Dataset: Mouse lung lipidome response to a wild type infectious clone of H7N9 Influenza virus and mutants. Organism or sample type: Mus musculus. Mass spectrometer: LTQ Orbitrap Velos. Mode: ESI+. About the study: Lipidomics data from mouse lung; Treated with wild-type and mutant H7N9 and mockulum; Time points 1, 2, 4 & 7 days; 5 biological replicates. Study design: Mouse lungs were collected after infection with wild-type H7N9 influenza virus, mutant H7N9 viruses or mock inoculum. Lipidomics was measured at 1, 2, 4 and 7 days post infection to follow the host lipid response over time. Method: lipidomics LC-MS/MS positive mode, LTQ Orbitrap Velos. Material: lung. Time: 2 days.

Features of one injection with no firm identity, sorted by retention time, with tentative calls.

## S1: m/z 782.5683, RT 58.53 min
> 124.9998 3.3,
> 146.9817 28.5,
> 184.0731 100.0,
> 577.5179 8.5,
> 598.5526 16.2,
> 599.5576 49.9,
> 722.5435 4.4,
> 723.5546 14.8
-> Likely the lipid PC 36:4 (C44H80NO8P, [M+H]+). A better scan would help confirm this. Confidence 0.75.
Annotated peaks: 723.5546 = C42H78NO6P+•; 577.5179 = C37H69O4+; 184.0731 = C5H15NO4P+

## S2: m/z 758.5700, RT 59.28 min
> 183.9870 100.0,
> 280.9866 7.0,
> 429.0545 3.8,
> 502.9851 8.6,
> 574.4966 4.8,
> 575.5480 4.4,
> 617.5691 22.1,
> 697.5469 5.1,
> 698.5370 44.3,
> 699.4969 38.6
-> Ion formula probably C40H82NNaO8P+. Another ion of the same compound would help confirm this.

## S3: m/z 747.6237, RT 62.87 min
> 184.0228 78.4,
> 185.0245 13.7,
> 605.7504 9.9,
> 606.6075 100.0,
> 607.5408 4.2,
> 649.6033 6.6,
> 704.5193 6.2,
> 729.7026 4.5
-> Ion formula probably C45H83N2O6+. Another ion of the same compound would help confirm this. Confidence 0.58.
Annotated peaks: 649.6033 = C44H77N2O+ (loss of CH6O5); 607.5408 = C37H71N2O4+

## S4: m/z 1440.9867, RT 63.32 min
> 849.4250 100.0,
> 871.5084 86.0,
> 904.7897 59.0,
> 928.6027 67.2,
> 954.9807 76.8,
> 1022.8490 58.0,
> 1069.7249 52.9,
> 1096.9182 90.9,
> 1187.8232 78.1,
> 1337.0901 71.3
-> Ion formula probably C79H144NO17P2+. Confidence 0.76.
Annotated peaks: 954.9807 = C69H126+•

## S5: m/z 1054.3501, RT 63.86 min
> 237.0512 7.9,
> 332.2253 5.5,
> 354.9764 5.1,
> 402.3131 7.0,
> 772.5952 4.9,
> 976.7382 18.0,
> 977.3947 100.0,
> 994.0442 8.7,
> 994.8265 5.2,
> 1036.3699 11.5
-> Ion formula probably C41H67N7O17P3S+.

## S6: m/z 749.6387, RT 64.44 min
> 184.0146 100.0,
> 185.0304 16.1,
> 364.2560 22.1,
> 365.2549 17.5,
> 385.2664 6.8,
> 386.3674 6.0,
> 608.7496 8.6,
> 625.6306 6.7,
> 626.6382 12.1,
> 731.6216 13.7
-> Ion formula probably C45H85N2O6+. Another ion of the same compound would help confirm this. Confidence 0.65.
Annotated peaks: 626.6382 = C44H82O+•; 625.6306 = C44H81O+; 365.2549 = C21H35NO4+•

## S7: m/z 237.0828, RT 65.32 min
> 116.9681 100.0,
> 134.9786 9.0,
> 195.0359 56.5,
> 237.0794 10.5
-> Reads as calcium adduct ion (CaC8H21O3S+). Confidence 0.93.

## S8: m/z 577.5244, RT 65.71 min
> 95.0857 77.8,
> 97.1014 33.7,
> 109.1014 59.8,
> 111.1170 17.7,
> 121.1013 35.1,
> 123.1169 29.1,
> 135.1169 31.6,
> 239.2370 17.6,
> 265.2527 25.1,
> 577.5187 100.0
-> Small ions: 135.1169 C10H15+, 123.1169 C9H15+, 121.1013 C9H13+, 111.1170 C8H15+, 109.1014 C8H13+, 97.1014 C7H13+, 95.0857 C7H11+. No formula scored well. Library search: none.

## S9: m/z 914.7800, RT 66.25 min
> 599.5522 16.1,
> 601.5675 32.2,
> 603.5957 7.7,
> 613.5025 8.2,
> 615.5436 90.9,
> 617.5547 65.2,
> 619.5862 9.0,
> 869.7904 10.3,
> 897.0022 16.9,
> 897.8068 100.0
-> Ion formula probably C55H105NNaO7+. Another ion of the same compound would help confirm this.

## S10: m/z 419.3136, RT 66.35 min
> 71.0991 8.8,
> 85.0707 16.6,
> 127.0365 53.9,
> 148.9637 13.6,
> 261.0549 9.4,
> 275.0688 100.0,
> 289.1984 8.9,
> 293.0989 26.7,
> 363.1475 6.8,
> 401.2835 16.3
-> Ion formula probably C26H43O4+. A better scan would help confirm this. Some main peaks are unassigned, so the spectrum may be mixed.

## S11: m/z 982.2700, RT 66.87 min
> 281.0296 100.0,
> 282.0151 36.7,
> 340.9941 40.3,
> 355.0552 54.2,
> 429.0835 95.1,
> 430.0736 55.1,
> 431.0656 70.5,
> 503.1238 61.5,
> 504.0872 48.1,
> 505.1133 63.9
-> Likely siloxane background ion. A better scan would help confirm this. Confidence 0.92.

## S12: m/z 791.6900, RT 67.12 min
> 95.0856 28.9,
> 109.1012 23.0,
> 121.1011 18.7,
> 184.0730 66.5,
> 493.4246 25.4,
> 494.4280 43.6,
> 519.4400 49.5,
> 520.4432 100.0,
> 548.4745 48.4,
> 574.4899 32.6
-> Small ions: 121.1011 C9H13+, 109.1012 C8H13+, 95.0856 C7H11+. No formula scored well. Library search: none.

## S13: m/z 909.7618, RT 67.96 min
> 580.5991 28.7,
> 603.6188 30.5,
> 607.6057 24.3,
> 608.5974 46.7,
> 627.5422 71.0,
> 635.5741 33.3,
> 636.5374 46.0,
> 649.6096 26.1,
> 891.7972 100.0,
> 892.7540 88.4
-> Ion formula probably C57H101N2O6+. Another ion of the same compound would help confirm this. Confidence 0.90.
Annotated peaks: 636.5374 = C42H70NO3+; 608.5974 = C39H78NO3+; 607.6057 = C43H77N+•; 603.6188 = C40H79N2O+

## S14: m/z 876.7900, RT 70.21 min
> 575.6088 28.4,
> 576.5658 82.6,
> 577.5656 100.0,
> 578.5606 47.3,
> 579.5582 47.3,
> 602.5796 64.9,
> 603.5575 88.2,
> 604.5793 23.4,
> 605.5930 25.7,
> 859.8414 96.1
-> Ion formula probably C55H104NO6+. What was isolated is the M+2 isotope of that ion.

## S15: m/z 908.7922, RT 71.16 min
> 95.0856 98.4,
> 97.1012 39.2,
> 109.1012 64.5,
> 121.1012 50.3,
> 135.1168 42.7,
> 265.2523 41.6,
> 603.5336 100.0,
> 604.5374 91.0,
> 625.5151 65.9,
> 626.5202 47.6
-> Small ions: 135.1168 C10H15+, 121.1012 C9H13+, 109.1012 C8H13+, 97.1012 C7H13+, 95.0856 C7H11+. No formula scored well. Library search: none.
